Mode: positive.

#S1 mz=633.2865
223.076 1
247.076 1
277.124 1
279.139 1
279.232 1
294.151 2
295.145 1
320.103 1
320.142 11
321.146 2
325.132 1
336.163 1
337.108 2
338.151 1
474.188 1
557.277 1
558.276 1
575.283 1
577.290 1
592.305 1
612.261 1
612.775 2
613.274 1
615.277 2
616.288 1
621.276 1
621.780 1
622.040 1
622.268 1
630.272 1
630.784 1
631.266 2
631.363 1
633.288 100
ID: Candidate ion formulas, none certain: C26H50O15P+ (80% of fragment height). Neutral losses: H2O to 615.277. Observed at 379 s.

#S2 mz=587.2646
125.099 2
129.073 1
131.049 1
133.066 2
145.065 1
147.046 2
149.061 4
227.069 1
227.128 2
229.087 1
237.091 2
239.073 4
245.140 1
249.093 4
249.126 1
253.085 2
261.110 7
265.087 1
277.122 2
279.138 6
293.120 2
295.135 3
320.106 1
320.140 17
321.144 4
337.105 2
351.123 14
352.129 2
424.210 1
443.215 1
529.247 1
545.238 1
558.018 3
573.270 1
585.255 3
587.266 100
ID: Candidate ion formulas, none certain: C35H39O8+ (87% of fragment height). Observed at 383 s.

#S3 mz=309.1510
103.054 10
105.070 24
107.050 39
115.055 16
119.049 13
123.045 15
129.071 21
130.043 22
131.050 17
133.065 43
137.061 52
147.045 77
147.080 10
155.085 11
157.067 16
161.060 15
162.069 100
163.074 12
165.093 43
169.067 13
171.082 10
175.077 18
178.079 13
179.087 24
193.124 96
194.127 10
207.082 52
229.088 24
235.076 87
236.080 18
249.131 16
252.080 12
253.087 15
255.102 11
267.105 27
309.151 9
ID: Ion formula probably C20H21O3+. Observed at 386 s.
Fragment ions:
309.151 precursor
267.105 C17H15O3+
255.102 C16H15O3+
253.087 C16H13O3+
235.076 C16H11O2+
229.088 C14H13O3+
207.082 C15H11O+
193.124 C12H17O2+
179.087 C14H11+
175.077 C11H11O2+
171.082 C12H11O+
169.067 C12H9O+
165.093 C10H13O2+
161.060 C10H9O2+
157.067 C11H9O+
155.085 C12H11+
147.080 C10H11O+
147.045 C9H7O2+
137.061 C8H9O2+
133.065 C9H9O+
131.050 C9H7O+
129.071 C10H9+
123.045 C7H7O2+
119.049 C8H7O+
115.055 C9H7+
107.050 C7H7O+
105.070 C8H9+
103.054 C8H7+

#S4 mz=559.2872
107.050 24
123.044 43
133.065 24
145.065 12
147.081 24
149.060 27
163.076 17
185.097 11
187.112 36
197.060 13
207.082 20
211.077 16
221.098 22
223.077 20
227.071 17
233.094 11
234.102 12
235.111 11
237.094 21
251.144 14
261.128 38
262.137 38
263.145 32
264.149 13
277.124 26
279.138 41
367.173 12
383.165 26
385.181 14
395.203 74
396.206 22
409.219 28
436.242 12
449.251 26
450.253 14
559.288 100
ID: Candidate ion formulas, none certain: C38H39O4+ (100% of fragment height). Observed at 391 s.

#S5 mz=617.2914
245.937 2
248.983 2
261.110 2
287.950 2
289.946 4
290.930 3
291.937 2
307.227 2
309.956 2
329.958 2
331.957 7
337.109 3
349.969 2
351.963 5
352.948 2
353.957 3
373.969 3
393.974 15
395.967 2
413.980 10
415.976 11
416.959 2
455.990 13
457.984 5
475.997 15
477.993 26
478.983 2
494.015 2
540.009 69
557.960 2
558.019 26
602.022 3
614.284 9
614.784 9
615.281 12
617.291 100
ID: Ion formula probably C38H42NaO6+. This ion alone may not settle the call. Some main peaks are unassigned, so the spectrum may be mixed. Observed at 391 s.

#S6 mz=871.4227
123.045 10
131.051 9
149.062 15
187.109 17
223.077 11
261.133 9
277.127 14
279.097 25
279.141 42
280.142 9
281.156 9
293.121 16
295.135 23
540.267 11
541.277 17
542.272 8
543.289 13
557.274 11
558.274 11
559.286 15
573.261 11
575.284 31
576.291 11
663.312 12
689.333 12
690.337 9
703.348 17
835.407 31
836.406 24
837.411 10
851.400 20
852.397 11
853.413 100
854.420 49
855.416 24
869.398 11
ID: Neutral losses: H2O to 853.413, 2 H2O to 835.407. Observed at 400 s.

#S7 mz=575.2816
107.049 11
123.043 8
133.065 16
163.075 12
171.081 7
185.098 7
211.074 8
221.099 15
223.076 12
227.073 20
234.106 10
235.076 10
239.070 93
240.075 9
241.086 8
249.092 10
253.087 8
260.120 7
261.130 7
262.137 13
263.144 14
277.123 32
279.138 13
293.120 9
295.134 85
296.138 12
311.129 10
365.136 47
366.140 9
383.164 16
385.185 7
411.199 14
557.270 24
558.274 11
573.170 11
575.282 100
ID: Candidate ion formulas, none certain: C38H39O5+ (96% of fragment height); C26H43N2O12+ (96% of fragment height). Neutral losses: H2O to 557.270. Observed at 408 s.

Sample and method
Species: Homo sapiens
Instrument: maXis
Preparation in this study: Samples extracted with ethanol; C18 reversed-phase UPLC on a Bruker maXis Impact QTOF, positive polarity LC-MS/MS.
Clinical group: healthy late preterm infant
Method: C18 RP-UPLC maXis Impact positive mode
Material: oral cavity swab
Accession: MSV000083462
